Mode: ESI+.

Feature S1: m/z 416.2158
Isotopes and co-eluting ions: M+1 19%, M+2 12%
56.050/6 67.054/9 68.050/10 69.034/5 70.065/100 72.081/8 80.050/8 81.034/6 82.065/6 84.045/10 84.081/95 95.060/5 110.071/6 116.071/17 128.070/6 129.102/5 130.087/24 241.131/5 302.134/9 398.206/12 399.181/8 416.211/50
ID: Formula candidates: C20H31N3NaO5+, score 0.08. Small ions: 130.087 C6H12NO2+, 129.102 C6H13N2O+, 128.070 C6H10NO2+, 116.071 C5H10NO2+, 110.071 C5H8N3+, 95.060 C5H7N2+, 84.081 C5H10N+, 84.045 C4H6NO+, 82.065 C5H8N+, 81.034 C5H5O+, 80.050 C5H6N+, 72.081 C4H10N+, 70.065 C4H8N+, 69.034 C4H5O+, 68.050 C4H6N+, 67.054 C5H7+, 56.050 C3H6N+. Commonly read as 84.081 (lysine or pipecolate immonium), 70.065 (proline immonium), though other structures fit. Observed at 950 s. CE 53.

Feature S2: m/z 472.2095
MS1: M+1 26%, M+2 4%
56.050/7[C3H6N+] 67.054/8[C5H7+] 70.065/24[C4H8N+] 72.081/5[C4H10N+] 82.065/6[C5H8N+] 84.044/7[C4H6NO+] 84.081/100[C5H10N+] 100.112/6[C6H14N+] 116.071/5[C5H10NO2+] 130.087/25[C6H12NO2+] 193.077/6[C13H9N2+] 223.087/6[C14H11N2O+] 241.097/13[C14H13N2O2+] 253.097/12[C15H13N2O2+] 281.092/19[C16H13N2O3+ (C8H17NO4 lost)] 299.103/17[C16H15N2O4+ (C8H15NO3 lost)] 325.119/13[C18H17N2O4+ (C6H13NO3 lost)] 343.130/11[C18H19N2O5+ (C6H11NO2 lost)] 428.181/8[C22H26N3O6+ (C2H4O lost)] 454.347/23 455.349/6 472.207/49[C24H30N3O7+ precursor]
ID: Ion formula probably C24H30N3O7+. This spectrum alone may not be enough to confirm it. Observed at 954 s. CE 53.

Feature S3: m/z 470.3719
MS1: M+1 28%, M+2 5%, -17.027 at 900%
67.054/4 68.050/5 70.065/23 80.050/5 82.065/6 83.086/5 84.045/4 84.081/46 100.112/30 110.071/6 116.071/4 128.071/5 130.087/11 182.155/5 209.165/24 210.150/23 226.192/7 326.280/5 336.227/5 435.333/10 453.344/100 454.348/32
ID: Losses from the precursor: NH3 to 453.344. Small ions: 130.087 C6H12NO2+, 110.071 C5H8N3+, 100.112 C6H14N+, 84.081 C5H10N+, 82.065 C5H8N+, 70.065 C4H8N+. Commonly read as 84.081 (lysine or pipecolate immonium), 70.065 (proline immonium), though other structures fit. Observed at 950 s. CE 53.

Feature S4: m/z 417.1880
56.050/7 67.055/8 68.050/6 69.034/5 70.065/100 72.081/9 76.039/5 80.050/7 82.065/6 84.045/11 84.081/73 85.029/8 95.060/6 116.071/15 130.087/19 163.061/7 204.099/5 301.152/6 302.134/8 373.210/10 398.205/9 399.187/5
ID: Formula candidates: C18H29N2O9+, score 0.30. Small ions: 163.061 C6H11O5+, 130.087 C6H12NO2+, 116.071 C5H10NO2+, 95.060 C5H7N2+, 85.029 C4H5O2+, 84.081 C5H10N+, 84.045 C4H6NO+, 82.065 C5H8N+, 80.050 C5H6N+, 72.081 C4H10N+, 70.065 C4H8N+, 69.034 C4H5O+, 68.050 C4H6N+, 67.055 C5H7+, 56.050 C3H6N+. Commonly read as 84.081 (lysine or pipecolate immonium), 70.065 (proline immonium), though other structures fit. The spectrum may be mixed. Observed at 946 s. CE 53.

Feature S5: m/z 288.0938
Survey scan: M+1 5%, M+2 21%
58.065/7[C3H8N+] 70.029/5[C3H4NO+] 70.065/24[C4H8N+] 84.081/16[C5H10N+] 85.040/5 86.097/4[C5H12N+] 88.039/5[C3H6NO2+] 96.995/100[CH5O3S+ (C8H17NO2S lost)] 97.995/5 115.006/7 116.071/4 120.011/4[C3H6NO2S+ (C6H16O3S lost)] 126.055/4 130.087/4 134.045/5[C4H8NO4+ (C5H14OS2 lost)] 155.046/5 168.069/12[C5H14NO3S+ (C4H8O2S lost)] 175.119/4 200.989/9[C4H9O5S2+ (C5H13N lost)] 270.083/44[C9H20NO4S2+ (H2O lost)] 271.085/7 288.092/79[C9H22NO5S2+ precursor]
ID: Ion formula probably C9H22NO5S2+. Observed at 953 s. CE 53.

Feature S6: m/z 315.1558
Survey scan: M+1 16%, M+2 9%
56.050/6[C3H6N+] 67.054/7[C5H7+] 68.050/8[C4H6N+] 70.065/86[C4H8N+] 82.065/6[C5H8N+] 84.081/100[C5H10N+] 85.084/35 95.061/7[C5H7N2+] 110.071/10 116.071/17[C5H10NO2+ (C9H13NO4 lost)] 122.060/8[C7H8NO+ (C7H15NO5 lost)] 123.064/7 130.087/18[C6H12NO2+ (C8H11NO4 lost)] 131.090/8 156.077/13 184.072/5 186.076/7[C8H12NO4+ (C6H11NO2 lost)] 187.080/11 202.083/7 268.138/6 271.137/5 299.135/10
ID: Ion formula probably C14H23N2O6+. Observed at 950 s. CE 53.

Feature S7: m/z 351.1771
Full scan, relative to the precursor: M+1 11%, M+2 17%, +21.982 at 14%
56.050/5[C3H6N+] 67.054/8[C5H7+] 68.050/4[C4H6N+] 70.065/27[C4H8N+] 82.065/6[C5H8N+] 84.045/4[C4H6NO+] 84.081/100[C5H10N+] 85.084/5 110.060/8[C6H8NO+] 116.071/8[C5H10NO2+] 128.071/8[C6H10NO2+] 130.087/23[C6H12NO2+] 142.087/5[C7H12NO2+] 159.077/8[C6H11N2O3+ (C8H16O5 lost)] 176.104/9 246.134/5[C11H20NO5+ (C3H7NO3 lost)] 256.118/6[C12H18NO5+ (C2H9NO3 lost)] 274.129/13[C12H20NO6+ (C2H7NO2 lost)] 292.140/4[C12H22NO7+ (C2H5NO lost)] 333.166/41[C14H25N2O7+ (H2O lost)] 334.169/8 351.178/37[C14H27N2O8+ precursor]
ID: Ion C14H27N2O8+, likely [M+H]+ of C14H26N2O8; structure open. Observed at 954 s. CE 53.

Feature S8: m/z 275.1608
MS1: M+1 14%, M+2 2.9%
57.045/19[C2H5N2+] 67.054/7[C5H7+] 68.997/14[C3HO2+] 69.034/6[C4H5O+] 70.065/10[C4H8N+] 74.071/56 82.065/9[C5H8N+ (C7H15NO5 lost)] 84.045/10[C4H6NO+ (C8H17NO4 lost)] 84.081/100[C5H10N+ (C7H13NO5 lost)] 88.039/9[C3H6NO2+ (C9H17NO3 lost)] 95.013/7[C5H3O2+ (C7H20N2O3 lost)] 114.066/6 130.087/47[C6H12NO2+ (C6H11NO3 lost)] 146.082/18[C6H12NO3+ (C6H11NO2 lost)] 155.034/8 185.045/6 186.088/44 232.129/14 234.185/6 240.099/7 258.109/34 275.161/65[C12H23N2O5+ precursor]
ID: Ion formula probably C12H23N2O5+. This spectrum alone may not be enough to confirm it. Observed at 945 s. CE 53.

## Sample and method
Species named by the depositors: Mus musculus
Mass spectrometer: Thermo Q Exactive Orbitrap
This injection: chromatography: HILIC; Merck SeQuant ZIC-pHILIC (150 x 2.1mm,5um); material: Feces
Project: Human to mouse microbiota transfer model demonstrates disease-modifying effects of the short-chain fatty acid biotherapy modified microbiota
